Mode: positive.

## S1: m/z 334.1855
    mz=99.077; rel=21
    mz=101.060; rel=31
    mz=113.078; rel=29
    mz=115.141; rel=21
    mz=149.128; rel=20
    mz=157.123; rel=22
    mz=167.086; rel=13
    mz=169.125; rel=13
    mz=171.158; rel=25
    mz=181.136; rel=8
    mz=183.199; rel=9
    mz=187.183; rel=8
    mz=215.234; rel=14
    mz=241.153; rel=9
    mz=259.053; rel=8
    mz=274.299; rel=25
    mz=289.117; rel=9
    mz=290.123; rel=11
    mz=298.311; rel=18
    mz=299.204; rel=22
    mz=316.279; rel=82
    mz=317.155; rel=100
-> Low-mass fragments fit 157.123 C9H17O2+, 149.128 C6H17N2O2+, 101.060 C5H9O2+. No formula scored well. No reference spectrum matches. Observed at 18.5 min.

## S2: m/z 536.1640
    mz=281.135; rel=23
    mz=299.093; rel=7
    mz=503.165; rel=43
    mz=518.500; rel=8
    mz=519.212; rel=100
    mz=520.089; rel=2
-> Likely siloxane background ion. A better scan would help confirm this. Observed at 18.6 min.

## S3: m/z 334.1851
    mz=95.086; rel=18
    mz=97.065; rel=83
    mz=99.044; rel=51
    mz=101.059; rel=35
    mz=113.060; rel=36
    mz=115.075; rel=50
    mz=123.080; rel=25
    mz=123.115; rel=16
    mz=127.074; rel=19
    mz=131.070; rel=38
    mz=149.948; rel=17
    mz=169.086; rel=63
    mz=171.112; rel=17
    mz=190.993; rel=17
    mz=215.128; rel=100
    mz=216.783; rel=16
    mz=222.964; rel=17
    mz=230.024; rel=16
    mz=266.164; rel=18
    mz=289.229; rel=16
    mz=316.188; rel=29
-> Ion formula probably C15H28NO7+. The call may need more than this one scan. Observed at 18.6 min.
Peaks: 95.086 = C7H11+; 97.065 = C6H9O+; 99.044 = C5H7O2+; 101.059 = C5H9O2+; 113.060 = C6H9O2+; 115.075 = C6H11O2+; 123.080 = C8H11O+; 127.074 = C7H11O2+; 131.070 = C6H11O3+; 169.086 = C9H13O3+; 215.128 = C11H19O4+

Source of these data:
Mass spectrometer: LTQ Velos ETD
Method: LC-MS/MS lipidomics, positive mode
Run type: blank
Data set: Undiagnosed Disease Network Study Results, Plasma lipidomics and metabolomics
